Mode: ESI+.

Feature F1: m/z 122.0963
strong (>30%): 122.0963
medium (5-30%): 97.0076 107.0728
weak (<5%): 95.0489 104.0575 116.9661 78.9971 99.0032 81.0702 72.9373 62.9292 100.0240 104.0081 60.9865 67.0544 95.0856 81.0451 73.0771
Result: Likely formula C8H11N ([M+H]+, ion C8H12N+). Retention 37 s.

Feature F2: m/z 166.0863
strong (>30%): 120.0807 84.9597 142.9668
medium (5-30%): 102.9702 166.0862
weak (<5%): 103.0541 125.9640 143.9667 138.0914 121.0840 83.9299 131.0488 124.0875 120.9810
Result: Likely Phenylalanine, NC(Cc1ccccc1)C(=O)O (C9H11NO2, [M+H]+). Much of the strong signal is not assigned to this ion. Retention 39 s.

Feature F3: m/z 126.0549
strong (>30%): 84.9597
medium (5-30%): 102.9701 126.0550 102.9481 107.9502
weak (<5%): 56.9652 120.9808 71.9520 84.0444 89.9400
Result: Ion formula C6H8NO2+; adduct and structure open. This scan alone may not settle the call. Much of the strong signal is not assigned to this ion. Retention 39 s.

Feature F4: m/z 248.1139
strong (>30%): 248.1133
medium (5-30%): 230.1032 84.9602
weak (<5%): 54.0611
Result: Likely formula C11H13N5O2 ([M+H]+, ion C11H14N5O2+). Confidence 0.76. Retention 43 s.
Assigned peaks: m/z 230.1032 C11H12N5O+ loss of H2O | m/z 248.1133 C11H14N5O2+ precursor

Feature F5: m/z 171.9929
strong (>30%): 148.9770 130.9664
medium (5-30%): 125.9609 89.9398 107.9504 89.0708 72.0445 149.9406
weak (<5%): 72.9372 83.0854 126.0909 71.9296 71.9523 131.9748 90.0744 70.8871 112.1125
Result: Likely inorganic or metal-containing ion. Confidence 0.80. Retention 43 s.

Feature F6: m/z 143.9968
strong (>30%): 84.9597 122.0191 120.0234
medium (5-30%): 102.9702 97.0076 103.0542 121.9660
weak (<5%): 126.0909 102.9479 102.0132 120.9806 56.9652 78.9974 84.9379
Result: Likely inorganic or metal-containing ion. This scan alone may not settle the call. Confidence 0.78. Retention 43 s.

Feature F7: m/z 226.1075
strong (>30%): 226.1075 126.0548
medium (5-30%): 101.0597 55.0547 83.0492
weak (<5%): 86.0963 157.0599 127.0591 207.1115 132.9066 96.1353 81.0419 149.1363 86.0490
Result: Best ion formula, uncertain: C11H16NO4+. Confidence 0.63. Retention 57 s.
Assigned peaks: m/z 55.0547 C4H7+ | m/z 83.0492 C5H7O+ | m/z 101.0597 C5H9O2+ | m/z 126.0548 C6H8NO2+ | m/z 226.1075 C11H16NO4+ precursor
Possible structures for C11H15NO4 [M+H]+ (probability): 35% 5-(3-hydroxy-2-methyl-4-oxo-1-pyridinyl)pentanoic acid, Cc1c(O)c(=O)ccn1CCCCC(=O)O | 65% not listed

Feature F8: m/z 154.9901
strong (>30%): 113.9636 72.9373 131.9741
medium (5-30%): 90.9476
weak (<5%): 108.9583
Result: Likely inorganic or metal-containing ion. Confidence 0.80. Retention 58 s.

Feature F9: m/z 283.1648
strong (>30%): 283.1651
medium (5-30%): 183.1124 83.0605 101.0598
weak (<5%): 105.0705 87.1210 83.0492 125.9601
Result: Best ion formula, uncertain: C14H23N2O4+. Confidence 0.62. Retention 59 s.
Assigned peaks: m/z 83.0492 C5H7O+ | m/z 83.0605 C4H7N2+ | m/z 101.0598 C5H9O2+ | m/z 105.0705 C8H9+ | m/z 183.1124 C9H15N2O2+ | m/z 283.1651 C14H23N2O4+ precursor
Possible structures for C14H23N2O4 [M]+ (probability): 16% Cc1n(CCCCC(=O)O)cc[n+]1CCCCC(=O)O (in silico) | 84% not listed

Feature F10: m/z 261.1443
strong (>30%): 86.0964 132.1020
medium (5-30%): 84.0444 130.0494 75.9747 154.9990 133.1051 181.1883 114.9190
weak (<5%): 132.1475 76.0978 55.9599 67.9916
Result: Tentatively gamma-Glutamylleucine, CC(C)CC(NC(=O)CCC(N)C(=O)O)C(=O)O or a related isomer (C11H20N2O5, [M+H]+). Likely class: Carboxylic acids and derivatives. Confidence 0.55. Retention 60 s.
Assigned peaks: m/z 84.0444 C4H6NO+ | m/z 86.0964 C5H12N+ | m/z 130.0494 C5H8NO3+ | m/z 132.1020 C6H14NO2+
Possible structures for C11H20N2O5 [M+H]+ (probability): 55% gamma-Glutamylleucine, CC(C)CC(NC(=O)CCC(N)C(=O)O)C(=O)O | 15% gamma-Glu-Ile, CCC(C)C(NC(=O)CCC(N)C(=O)O)C(=O)O | 8% 2-[[(4S)-4-amino-4-carboxybutanoyl]amino]hexanoic acid, CCCCC(NC(=O)CCC(N)C(=O)O)C(=O)O | 22% not listed

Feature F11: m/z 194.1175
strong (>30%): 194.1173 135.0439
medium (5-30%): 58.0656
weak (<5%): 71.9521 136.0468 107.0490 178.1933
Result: [M]+ of C11H16NO2; best candidate, uncertain: (4-carboxyphenyl)methyl-trimethylazanium, C[N+](C)(C)Cc1ccc(C(=O)O)cc1. Confidence 0.58. Retention 60 s.
Assigned peaks: m/z 58.0656 C3H8N+ | m/z 135.0439 C8H7O2+ loss of C3H9N | m/z 194.1173 C11H16NO2+ precursor
Possible structures for C11H16NO2 [M]+ (probability): 58% (4-carboxyphenyl)methyl-trimethylazanium, C[N+](C)(C)Cc1ccc(C(=O)O)cc1 | 6% (3-carboxyphenyl)methyl-trimethylazanium, C[N+](C)(C)Cc1cccc(C(=O)O)c1 | 36% not listed

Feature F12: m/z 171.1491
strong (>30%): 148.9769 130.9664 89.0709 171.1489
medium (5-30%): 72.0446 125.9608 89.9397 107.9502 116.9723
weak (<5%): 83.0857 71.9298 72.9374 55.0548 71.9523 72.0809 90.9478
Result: Best ion formula, uncertain: C9H19N2O+. Much of the strong signal is not assigned to this ion. Retention 61 s.

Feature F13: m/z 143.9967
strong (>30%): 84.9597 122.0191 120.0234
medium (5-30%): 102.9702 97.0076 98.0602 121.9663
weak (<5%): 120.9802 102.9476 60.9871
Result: Likely inorganic or metal-containing ion. This scan alone may not settle the call. Confidence 0.78. Retention 65 s.

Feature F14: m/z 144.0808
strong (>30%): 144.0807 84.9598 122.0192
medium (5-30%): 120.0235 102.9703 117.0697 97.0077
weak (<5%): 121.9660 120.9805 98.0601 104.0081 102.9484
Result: Likely inorganic or metal-containing ion. This scan alone may not settle the call. Confidence 0.78. Retention 69 s.

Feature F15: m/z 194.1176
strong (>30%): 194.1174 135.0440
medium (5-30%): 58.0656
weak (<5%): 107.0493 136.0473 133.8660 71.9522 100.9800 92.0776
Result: [M]+ of C11H16NO2; best candidate, uncertain: (4-carboxyphenyl)methyl-trimethylazanium, C[N+](C)(C)Cc1ccc(C(=O)O)cc1. Confidence 0.57. Retention 80 s.
Assigned peaks: m/z 58.0656 C3H8N+ | m/z 107.0493 C7H7O+ loss of C4H9NO | m/z 135.0440 C8H7O2+ loss of C3H9N | m/z 194.1174 C11H16NO2+ precursor
Possible structures for C11H16NO2 [M]+ (probability): 57% (4-carboxyphenyl)methyl-trimethylazanium, C[N+](C)(C)Cc1ccc(C(=O)O)cc1 | 6% (3-carboxyphenyl)methyl-trimethylazanium, C[N+](C)(C)Cc1cccc(C(=O)O)c1 | 37% not listed

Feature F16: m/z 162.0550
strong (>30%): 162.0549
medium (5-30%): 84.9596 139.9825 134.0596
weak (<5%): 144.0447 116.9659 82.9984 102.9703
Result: Best ion formula, uncertain: C9H8NO2+. Retention 86 s.

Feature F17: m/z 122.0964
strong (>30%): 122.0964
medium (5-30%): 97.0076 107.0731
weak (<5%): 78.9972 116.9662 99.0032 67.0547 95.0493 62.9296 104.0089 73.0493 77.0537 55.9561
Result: Likely formula C8H11N ([M+H]+, ion C8H12N+). Retention 94 s.

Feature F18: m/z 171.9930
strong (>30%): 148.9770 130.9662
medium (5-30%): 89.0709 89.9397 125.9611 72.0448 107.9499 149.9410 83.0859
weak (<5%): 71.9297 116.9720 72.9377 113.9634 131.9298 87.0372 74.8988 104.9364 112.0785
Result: Likely inorganic or metal-containing ion. Confidence 0.80. Retention 94 s.

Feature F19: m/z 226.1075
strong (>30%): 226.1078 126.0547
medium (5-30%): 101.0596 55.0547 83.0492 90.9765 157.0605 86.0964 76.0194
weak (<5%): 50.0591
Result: Best ion formula, uncertain: C11H16NO4+. Confidence 0.63. Retention 98 s.
Assigned peaks: m/z 55.0547 C4H7+ | m/z 83.0492 C5H7O+ | m/z 86.0964 C5H12N+ | m/z 101.0596 C5H9O2+ | m/z 126.0547 C6H8NO2+ | m/z 226.1078 C11H16NO4+ precursor
Possible structures for C11H15NO4 [M+H]+ (probability): 35% 5-(3-hydroxy-2-methyl-4-oxo-1-pyridinyl)pentanoic acid, Cc1c(O)c(=O)ccn1CCCCC(=O)O | 65% not listed

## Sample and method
Organism or sample type: Rattus
Acquired on: Q Exactive
Study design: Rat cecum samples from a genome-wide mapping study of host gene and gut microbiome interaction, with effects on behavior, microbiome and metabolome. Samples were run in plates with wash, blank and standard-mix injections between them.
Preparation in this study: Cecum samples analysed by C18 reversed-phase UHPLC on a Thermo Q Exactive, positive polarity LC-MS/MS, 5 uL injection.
Material: cecum
Method: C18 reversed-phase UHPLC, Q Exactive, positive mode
Data set: SEED - Rat Cecum
Repository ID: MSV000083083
